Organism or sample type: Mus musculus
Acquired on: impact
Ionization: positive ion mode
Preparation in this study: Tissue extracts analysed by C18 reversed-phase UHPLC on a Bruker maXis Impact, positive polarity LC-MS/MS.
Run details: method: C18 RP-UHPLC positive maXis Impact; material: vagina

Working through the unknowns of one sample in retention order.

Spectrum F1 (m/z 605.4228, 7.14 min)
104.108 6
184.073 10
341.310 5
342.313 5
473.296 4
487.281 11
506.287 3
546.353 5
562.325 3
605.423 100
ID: Mass differences fit C3H9N to 546.353. Small ions: 104.108 C5H14NO+. Possible markers: 104.108 (choline). Formula: undetermined. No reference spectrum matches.

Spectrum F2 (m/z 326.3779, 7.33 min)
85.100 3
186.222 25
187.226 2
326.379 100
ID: [M]+ of C22H48N; a weak lead is Didecyl-dimethylammonium, CCCCCCCCCC[N+](C)(C)CCCCCCCCCC or something close to it. Likely class: Organonitrogen compounds.
Chance of each structure for C22H48N [M]+: Didecyl-dimethylammonium, CCCCCCCCCC[N+](C)(C)CCCCCCCCCC: 68% | none of these: 32%
Peaks: 326.379 C22H48N+ (precursor) | 186.222 C12H28N+

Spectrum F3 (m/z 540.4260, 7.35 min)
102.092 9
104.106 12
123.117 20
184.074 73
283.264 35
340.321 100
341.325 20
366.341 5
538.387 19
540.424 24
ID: Small ions: 123.117 C9H15+, 102.092 C5H12NO+. Formula: undetermined. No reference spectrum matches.

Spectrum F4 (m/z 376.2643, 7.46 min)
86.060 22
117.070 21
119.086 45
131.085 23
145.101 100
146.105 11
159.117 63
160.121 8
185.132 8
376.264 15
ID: Ion C26H34NO+, likely [M+H]+ of C26H33NO; structure open.
Peaks: 376.264 C26H34NO+ (precursor) | 159.117 C12H15+ | 145.101 C11H13+ | 131.085 C10H11+ | 119.086 C9H11+ | 117.070 C9H9+ | 86.060 C4H8NO+

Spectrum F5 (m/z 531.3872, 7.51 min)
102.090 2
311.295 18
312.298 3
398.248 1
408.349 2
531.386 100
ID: Ion C27H56NaO8+, likely [M+Na]+ of C27H56O8; structure open. Another ion of the same compound would help confirm this.
Peaks: 531.386 C27H56NaO8+ (precursor) | 311.295 C20H39O2+

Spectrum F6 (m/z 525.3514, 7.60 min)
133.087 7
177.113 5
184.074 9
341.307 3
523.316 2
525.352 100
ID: Small ions: 133.087 C6H13O3+. Possible markers: 133.087 (polyethylene glycol unit). Tentative formulas, best first: C26H50N2NaO7+ 0.26. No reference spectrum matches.

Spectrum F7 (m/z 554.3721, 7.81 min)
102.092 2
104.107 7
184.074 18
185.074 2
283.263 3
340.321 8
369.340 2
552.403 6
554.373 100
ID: Small ions: 104.107 C5H14NO+, 102.092 C5H12NO+. Possible markers: 104.107 (choline). Formula: undetermined. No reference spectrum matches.

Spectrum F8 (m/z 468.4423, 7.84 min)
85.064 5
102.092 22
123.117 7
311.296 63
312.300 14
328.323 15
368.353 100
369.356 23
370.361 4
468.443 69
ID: [M+H]+ of C29H57NO3; a weak lead is CCCCCCCCCCCCCCCCCC(=O)OCCN1C(C)(C)CC(O)CC1(C)C or something close to it. Likely class: Fatty Acyls.
Chance of each structure for C29H57NO3 [M+H]+: CCCCCCCCCCCCCCCCCC(=O)OCCN1C(C)(C)CC(O)CC1(C)C: 63% | none of these: 37%
Peaks: 468.443 C29H58NO3+ (precursor) | 368.353 C23H46NO2+ | 328.323 C20H42NO2+ | 311.296 C20H39O2+ | 123.117 C9H15+ | 102.092 C5H12NO+ | 85.064 C5H9O+

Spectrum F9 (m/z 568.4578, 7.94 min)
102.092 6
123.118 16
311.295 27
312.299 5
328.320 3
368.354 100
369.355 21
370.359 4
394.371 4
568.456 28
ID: Ion C33H62NO6+, likely [M+H]+ of C33H61NO6; structure open.
Chance of each structure for C33H61NO6 [M+H]+: CCCCCCCCCCCCCCCCCC(=O)OCCN1C(C)(C)CC(OC(=O)CCC(=O)O)CC1(C)C (in silico): 21% | none of these: 79%
Peaks: 568.456 C33H62NO6+ (precursor) | 368.354 C23H46NO2+ | 311.295 C20H39O2+ | 123.118 C9H15+ | 102.092 C5H12NO+

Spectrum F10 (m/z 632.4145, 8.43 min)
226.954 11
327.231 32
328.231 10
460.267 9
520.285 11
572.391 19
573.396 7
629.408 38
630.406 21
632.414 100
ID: Best ion formula, uncertain: C34H59NNaO8+. This scan alone may not settle the call.

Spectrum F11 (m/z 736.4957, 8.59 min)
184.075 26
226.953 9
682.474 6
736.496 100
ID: Ion formula C41H71NO8P+; adduct and structure open. Likely class: Glycerophospholipids. This scan alone may not settle the call.
Peaks: 736.496 C41H71NO8P+ (precursor) | 184.075 C5H15NO4P+

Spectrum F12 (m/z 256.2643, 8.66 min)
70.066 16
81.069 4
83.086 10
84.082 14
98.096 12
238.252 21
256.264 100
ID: Ion C16H34NO+, likely [M+H]+ of C16H33NO; structure open.
Peaks: 256.264 C16H34NO+ (precursor) | 98.096 C6H12N+ | 84.082 C5H10N+ | 83.086 C6H11+ | 81.069 C6H9+ | 70.066 C4H8N+

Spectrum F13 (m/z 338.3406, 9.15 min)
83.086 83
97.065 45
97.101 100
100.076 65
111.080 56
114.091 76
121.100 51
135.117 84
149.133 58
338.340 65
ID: Tentative formulas, best first: C22H44NO+ 0.80. The first would be C22H43NO as [M+H]+. Assuming C22H44NO+: fragment formulas: 149.133 C11H17+, 135.117 C10H15+, 111.080 C7H11O+, 100.076 C5H10NO+, 97.101 C7H13+, 97.065 C6H9O+, 83.086 C6H11+. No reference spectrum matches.

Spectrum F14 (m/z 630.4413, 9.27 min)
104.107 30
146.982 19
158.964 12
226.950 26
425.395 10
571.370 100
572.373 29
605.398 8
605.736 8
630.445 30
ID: Mass differences fit C3H9N to 571.370. Small ions: 104.107 C5H14NO+. Possible markers: 104.107 (choline). Formula: undetermined. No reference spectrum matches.

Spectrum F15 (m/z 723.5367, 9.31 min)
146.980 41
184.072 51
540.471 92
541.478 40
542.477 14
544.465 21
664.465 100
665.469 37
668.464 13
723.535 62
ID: Mass differences fit C3H9N to 664.465. Formula: undetermined. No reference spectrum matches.

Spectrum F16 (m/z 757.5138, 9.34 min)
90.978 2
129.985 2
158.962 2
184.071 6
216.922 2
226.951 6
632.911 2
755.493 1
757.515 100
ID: Best ion formula, uncertain: C40H74N2O9P+. This scan alone may not settle the call.

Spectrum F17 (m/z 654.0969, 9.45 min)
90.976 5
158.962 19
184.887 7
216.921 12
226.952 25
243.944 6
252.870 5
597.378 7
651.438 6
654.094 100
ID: Reads as inorganic or metal-containing ion.

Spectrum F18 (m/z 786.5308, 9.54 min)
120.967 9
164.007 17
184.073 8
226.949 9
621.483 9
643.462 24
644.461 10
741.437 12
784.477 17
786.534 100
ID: Best ion formula, uncertain: C42H77NO10P+. This scan alone may not settle the call.

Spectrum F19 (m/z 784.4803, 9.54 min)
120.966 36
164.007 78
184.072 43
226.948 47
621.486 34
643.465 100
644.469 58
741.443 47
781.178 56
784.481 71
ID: Mass differences fit C2H8NO4P to 643.465. Formula: undetermined. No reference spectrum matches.

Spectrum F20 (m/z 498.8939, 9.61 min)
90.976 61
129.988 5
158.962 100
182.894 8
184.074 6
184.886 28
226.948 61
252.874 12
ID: Reads as inorganic or metal-containing ion.

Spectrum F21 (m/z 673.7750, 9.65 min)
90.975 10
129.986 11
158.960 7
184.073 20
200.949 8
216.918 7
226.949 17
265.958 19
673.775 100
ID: Reads as inorganic or metal-containing ion.

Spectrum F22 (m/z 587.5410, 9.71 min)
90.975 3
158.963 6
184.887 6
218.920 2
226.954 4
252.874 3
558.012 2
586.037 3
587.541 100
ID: Reads as inorganic or metal-containing ion.

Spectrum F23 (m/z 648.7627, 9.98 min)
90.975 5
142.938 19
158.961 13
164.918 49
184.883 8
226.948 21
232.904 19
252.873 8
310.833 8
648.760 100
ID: Reads as inorganic or metal-containing ion.

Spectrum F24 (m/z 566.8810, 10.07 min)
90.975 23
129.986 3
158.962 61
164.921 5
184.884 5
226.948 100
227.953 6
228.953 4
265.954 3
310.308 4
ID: Reads as inorganic or metal-containing ion.

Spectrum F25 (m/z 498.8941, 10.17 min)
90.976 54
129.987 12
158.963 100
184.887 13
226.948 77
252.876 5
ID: Reads as inorganic or metal-containing ion.

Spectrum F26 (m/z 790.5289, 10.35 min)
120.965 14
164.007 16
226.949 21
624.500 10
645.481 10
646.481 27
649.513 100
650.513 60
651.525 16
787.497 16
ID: Mass differences fit C2H8NO4P to 649.513. Formula: undetermined. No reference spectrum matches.

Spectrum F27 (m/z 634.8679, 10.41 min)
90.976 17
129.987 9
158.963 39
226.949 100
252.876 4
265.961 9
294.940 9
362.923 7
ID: Reads as inorganic or metal-containing ion.

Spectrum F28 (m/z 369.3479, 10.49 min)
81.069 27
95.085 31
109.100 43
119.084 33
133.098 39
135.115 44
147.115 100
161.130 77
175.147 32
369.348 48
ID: Formula: undetermined. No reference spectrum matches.

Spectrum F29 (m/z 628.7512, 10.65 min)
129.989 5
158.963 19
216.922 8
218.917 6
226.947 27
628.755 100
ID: Reads as inorganic or metal-containing ion.

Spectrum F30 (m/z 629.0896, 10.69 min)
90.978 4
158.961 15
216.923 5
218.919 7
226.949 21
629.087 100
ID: Reads as inorganic or metal-containing ion.
